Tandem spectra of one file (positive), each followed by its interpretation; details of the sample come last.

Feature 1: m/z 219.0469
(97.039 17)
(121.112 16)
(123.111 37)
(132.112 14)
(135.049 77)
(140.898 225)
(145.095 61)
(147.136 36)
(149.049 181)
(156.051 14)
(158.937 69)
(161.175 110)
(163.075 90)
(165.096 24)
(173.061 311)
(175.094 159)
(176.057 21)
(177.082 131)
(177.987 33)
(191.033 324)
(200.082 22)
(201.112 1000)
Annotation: Ion formula C12H11O2S+; adduct and structure open. A better scan would help confirm this. Much of the strong signal is not assigned to this ion. Elutes at 6.2 min.

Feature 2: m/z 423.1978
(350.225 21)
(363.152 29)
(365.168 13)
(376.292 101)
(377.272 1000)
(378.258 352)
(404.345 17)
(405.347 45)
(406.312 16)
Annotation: Ion formula C20H32NaO8+; adduct and structure open. This ion alone may not settle the call. Much of the strong signal is not assigned to this ion. Elutes at 7.1 min.

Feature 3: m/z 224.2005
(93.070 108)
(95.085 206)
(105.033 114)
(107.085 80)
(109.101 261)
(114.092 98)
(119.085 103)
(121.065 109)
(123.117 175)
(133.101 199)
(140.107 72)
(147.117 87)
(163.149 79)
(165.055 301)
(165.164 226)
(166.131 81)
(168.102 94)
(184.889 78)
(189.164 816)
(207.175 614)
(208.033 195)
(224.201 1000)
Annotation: A weak lead: FA 14:2 amide, C14H25NO, [M+H]+. Elutes at 6.9 min.
Peak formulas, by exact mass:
m/z 93.070 C7H9+
m/z 95.085 C7H11+
m/z 107.085 C8H11+
m/z 109.101 C8H13+
m/z 114.092 C6H12NO+
m/z 119.085 C9H11+
m/z 121.065 C8H9O+
m/z 123.117 C9H15+
m/z 140.107 C8H14NO+
m/z 147.117 C11H15+
m/z 163.149 C12H19+
m/z 165.164 C12H21+
m/z 189.164 C14H21+
m/z 207.175 C14H23O+
m/z 224.201 C14H26NO+ precursor

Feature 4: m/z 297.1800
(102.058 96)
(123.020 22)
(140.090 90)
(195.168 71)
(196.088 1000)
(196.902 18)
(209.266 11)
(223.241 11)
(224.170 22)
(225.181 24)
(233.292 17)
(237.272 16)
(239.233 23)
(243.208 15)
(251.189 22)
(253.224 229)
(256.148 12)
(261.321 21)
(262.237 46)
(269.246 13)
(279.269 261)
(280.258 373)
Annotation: Tentative composition C15H25N2O4+. A better scan would help confirm this. Elutes at 6.6 min.
Peak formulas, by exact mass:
m/z 196.088 C14H12O+•

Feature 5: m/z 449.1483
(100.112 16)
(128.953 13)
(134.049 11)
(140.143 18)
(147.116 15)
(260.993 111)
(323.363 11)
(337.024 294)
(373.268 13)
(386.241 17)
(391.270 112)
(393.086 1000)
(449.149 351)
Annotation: Tentative composition C19H31O8P2+. A better scan would help confirm this. Elutes at 6.3 min.
Peak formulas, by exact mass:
m/z 260.993 C5H11O8P2+
m/z 337.024 C11H15O8P2+
m/z 393.086 C15H23O8P2+
m/z 449.149 C19H31O8P2+ precursor
Possible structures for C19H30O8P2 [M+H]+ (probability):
CC(C)(C)c1ccc(OP2(=O)OCC3(COP(=O)(O)OC3)CO2)c(C(C)(C)C)c1: 0.32
none of these: 0.68

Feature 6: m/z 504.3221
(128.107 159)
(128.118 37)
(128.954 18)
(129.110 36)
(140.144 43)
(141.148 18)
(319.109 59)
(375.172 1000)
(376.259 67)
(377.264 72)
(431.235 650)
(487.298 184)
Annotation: Tentative composition C29H47NO4P+. Elutes at 7.5 min.
Peak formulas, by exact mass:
m/z 319.109 C17H20O4P+
m/z 375.172 C21H28O4P+
m/z 376.259 C19H39NO4P+
m/z 431.235 C25H36O4P+
m/z 487.298 C29H44O4P+
Possible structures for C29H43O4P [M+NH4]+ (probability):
CC(C)(C)c1cc2c(c(C(C)(C)C)c1)OP(=O)(O)Oc1c(cc(C(C)(C)C)cc1C(C)(C)C)C2: 0.47
none of these: 0.53

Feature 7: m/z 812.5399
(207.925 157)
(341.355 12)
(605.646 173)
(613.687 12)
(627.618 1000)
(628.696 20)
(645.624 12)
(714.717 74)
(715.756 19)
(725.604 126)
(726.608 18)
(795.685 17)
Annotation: Tentative composition C44H79NO10P+. A better scan would help confirm this. Much of the strong signal is not assigned to this ion. Elutes at 6.8 min.

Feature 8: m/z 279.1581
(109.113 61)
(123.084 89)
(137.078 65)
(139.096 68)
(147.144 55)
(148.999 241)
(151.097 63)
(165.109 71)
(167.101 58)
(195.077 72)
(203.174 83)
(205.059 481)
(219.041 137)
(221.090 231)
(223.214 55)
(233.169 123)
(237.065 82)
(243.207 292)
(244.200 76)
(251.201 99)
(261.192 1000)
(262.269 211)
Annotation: Ion formula C16H23O4+; adduct and structure open. A better scan would help confirm this. Much of the strong signal is not assigned to this ion. Elutes at 6.4 min.

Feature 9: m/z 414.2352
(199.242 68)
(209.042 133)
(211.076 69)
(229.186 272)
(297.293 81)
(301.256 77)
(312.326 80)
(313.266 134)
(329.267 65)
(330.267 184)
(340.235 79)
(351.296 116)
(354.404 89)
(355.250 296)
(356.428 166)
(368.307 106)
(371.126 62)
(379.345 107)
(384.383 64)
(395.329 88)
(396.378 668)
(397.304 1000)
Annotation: Ion formula C21H33N3NaO4+; adduct and structure open. This ion alone may not settle the call. Elutes at 6.6 min.

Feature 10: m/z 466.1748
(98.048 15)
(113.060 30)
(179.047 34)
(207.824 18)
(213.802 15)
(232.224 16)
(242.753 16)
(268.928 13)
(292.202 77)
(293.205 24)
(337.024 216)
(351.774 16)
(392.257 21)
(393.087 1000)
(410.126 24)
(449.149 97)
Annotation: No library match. Formula: undetermined. Elutes at 6.4 min.

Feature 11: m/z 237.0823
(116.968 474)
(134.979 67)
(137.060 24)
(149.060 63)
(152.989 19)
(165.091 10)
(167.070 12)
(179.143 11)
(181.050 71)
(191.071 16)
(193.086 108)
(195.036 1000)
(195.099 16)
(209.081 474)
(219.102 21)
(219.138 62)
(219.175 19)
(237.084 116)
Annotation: Reads as calcium adduct ion (CaC8H21O3S+). Elutes at 7.9 min.

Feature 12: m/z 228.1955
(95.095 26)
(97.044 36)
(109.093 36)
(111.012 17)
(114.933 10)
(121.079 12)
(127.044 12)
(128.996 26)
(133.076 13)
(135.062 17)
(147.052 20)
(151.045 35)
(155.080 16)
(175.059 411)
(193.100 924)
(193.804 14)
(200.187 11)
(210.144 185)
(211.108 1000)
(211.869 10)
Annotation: Tentative composition C13H26NO2+. Much of the strong signal is not assigned to this ion. Elutes at 6.5 min.

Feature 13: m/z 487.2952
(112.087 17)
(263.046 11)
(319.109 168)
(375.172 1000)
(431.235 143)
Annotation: [M+H]+ of C29H43O4P; best candidate, uncertain: CC(C)(C)c1cc2c(c(C(C)(C)C)c1)OP(=O)(O)Oc1c(cc(C(C)(C)C)cc1C(C)(C)C)C2. Class: Organic phosphoric acids and derivatives. Elutes at 7.8 min.
Peak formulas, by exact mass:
m/z 319.109 C17H20O4P+
m/z 375.172 C21H28O4P+
m/z 431.235 C25H36O4P+
Possible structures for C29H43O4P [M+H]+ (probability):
CC(C)(C)c1cc2c(c(C(C)(C)C)c1)OP(=O)(O)Oc1c(cc(C(C)(C)C)cc1C(C)(C)C)C2: 0.53
CC(C)(C)c1ccc2c(C(C)(C)C)c1Cc1c(C(C)(C)C)ccc(c1C(C)(C)C)OP(=O)(O)O2: 0.04
COP1(=O)Oc2c(cc(C(C)(C)C)cc2C(C)(C)C)-c2cc(C(C)(C)C)cc(C(C)(C)C)c2O1: 0.04
CC(C)(C)c1cc2c(c(C(C)(C)C)c1)Cc1c(cc(C(C)(C)C)cc1C(C)(C)C)OP(=O)(O)O2: 0.04
none of these: 0.35

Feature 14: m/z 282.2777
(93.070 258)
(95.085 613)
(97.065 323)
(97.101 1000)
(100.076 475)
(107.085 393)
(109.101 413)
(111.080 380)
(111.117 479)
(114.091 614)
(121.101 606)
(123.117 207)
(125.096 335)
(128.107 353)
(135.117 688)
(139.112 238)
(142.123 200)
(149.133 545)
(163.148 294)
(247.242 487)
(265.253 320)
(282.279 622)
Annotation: A weak lead: FA 18:1 amide, C18H35NO, [M+H]+. Elutes at 7.9 min.
Peak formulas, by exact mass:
m/z 93.070 C7H9+
m/z 95.085 C7H11+
m/z 97.065 C6H9O+
m/z 97.101 C7H13+
m/z 100.076 C5H10NO+
m/z 107.085 C8H11+
m/z 109.101 C8H13+
m/z 111.080 C7H11O+
m/z 111.117 C8H15+
m/z 114.091 C6H12NO+
m/z 121.101 C9H13+
m/z 123.117 C9H15+
m/z 125.096 C8H13O+
m/z 128.107 C7H14NO+
m/z 135.117 C10H15+
m/z 139.112 C9H15O+
m/z 142.123 C8H16NO+
m/z 149.133 C11H17+
m/z 247.242 C18H31+
m/z 265.253 C18H33O+
m/z 282.279 C18H36NO+ precursor

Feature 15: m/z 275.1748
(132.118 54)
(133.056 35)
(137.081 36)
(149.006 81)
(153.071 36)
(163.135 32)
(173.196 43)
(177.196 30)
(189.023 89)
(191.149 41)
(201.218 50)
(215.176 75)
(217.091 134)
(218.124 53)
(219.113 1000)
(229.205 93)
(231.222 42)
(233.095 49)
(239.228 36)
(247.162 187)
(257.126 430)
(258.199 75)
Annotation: Likely formula C16H22N2O2 ([M+H]+, ion C16H23N2O2+). Elutes at 7.2 min.
Peak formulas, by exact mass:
m/z 219.113 C12H15N2O2+

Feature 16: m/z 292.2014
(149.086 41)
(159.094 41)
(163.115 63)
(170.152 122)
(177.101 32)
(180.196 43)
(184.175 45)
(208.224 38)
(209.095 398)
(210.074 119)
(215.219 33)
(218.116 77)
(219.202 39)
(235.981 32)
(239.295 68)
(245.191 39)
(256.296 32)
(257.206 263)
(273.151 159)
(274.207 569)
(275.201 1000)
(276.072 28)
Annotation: Tentative composition C16H26N3O2+. A better scan would help confirm this. Much of the strong signal is not assigned to this ion. Elutes at 7.2 min.

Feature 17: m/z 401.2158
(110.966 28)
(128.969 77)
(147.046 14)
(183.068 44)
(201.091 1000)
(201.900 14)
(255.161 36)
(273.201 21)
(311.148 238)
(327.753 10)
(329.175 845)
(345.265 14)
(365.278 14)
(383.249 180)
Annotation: Tentative composition C20H33O8+. Elutes at 7.1 min.
Peak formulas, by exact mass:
m/z 201.091 C13H13O2+
m/z 311.148 C16H23O6+
m/z 329.175 C20H25O4+

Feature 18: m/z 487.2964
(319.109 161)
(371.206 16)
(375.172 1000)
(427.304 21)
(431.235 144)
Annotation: [M+H]+ of C29H43O4P; best candidate, uncertain: CC(C)(C)c1cc2c(c(C(C)(C)C)c1)OP(=O)(O)Oc1c(cc(C(C)(C)C)cc1C(C)(C)C)C2. Class: Organic phosphoric acids and derivatives. Elutes at 6.7 min.
Peak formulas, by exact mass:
m/z 319.109 C17H20O4P+
m/z 375.172 C21H28O4P+
m/z 431.235 C25H36O4P+
Possible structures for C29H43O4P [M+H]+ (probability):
CC(C)(C)c1cc2c(c(C(C)(C)C)c1)OP(=O)(O)Oc1c(cc(C(C)(C)C)cc1C(C)(C)C)C2: 0.52
CC(C)(C)c1ccc2c(C(C)(C)C)c1Cc1c(C(C)(C)C)ccc(c1C(C)(C)C)OP(=O)(O)O2: 0.04
COP1(=O)Oc2c(cc(C(C)(C)C)cc2C(C)(C)C)-c2cc(C(C)(C)C)cc(C(C)(C)C)c2O1: 0.04
CC(C)(C)c1cc2c(c(C(C)(C)C)c1)Cc1c(cc(C(C)(C)C)cc1C(C)(C)C)OP(=O)(O)O2: 0.04
none of these: 0.36

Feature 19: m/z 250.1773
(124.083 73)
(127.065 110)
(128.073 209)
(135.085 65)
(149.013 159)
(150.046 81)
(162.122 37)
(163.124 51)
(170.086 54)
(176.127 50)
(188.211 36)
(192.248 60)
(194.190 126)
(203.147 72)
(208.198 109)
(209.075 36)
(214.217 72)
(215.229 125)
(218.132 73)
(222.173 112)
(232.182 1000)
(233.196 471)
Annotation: Tentative composition C13H25NNaO2+. This ion alone may not settle the call. Much of the strong signal is not assigned to this ion. Elutes at 6.8 min.

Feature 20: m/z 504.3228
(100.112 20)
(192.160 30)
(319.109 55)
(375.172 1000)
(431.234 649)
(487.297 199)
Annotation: Tentative composition C29H47NO4P+. Elutes at 6.4 min.
Peak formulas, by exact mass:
m/z 319.109 C17H20O4P+
m/z 375.172 C21H28O4P+
m/z 431.234 C25H36O4P+
m/z 487.297 C29H44O4P+
Possible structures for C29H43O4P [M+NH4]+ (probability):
CC(C)(C)c1cc2c(c(C(C)(C)C)c1)OP(=O)(O)Oc1c(cc(C(C)(C)C)cc1C(C)(C)C)C2: 0.47
none of these: 0.53

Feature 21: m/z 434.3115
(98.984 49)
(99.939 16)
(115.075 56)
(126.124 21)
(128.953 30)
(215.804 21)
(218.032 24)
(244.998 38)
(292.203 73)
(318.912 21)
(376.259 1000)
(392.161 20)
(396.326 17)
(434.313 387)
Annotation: Tentative composition C23H40N5O3+. A better scan would help confirm this. Elutes at 6.8 min.
Peak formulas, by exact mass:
m/z 115.075 C6H11O2+
m/z 292.203 C16H26N3O2+
m/z 376.259 C21H34N3O3+
m/z 434.313 C23H40N5O3+ precursor

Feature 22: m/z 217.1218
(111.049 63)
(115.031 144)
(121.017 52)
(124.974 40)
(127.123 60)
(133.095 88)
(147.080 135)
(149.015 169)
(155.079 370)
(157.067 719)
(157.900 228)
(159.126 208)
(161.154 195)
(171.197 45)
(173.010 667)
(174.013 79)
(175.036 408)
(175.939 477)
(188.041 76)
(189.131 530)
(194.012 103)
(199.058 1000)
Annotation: Tentative composition C14H17O2+. A better scan would help confirm this. Much of the strong signal is not assigned to this ion. Elutes at 7.4 min.

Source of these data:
Source: Homo sapiens
Instrument: LTQ Orbitrap Velos
Preparation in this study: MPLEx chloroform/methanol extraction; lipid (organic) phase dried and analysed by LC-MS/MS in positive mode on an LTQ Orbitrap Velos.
Sample metadata: method: lipidomics, positive mode; time: 12 hours; material: Calu-3 2B4 cells; treatment: MERS-CoV expressing RFP infection
Title: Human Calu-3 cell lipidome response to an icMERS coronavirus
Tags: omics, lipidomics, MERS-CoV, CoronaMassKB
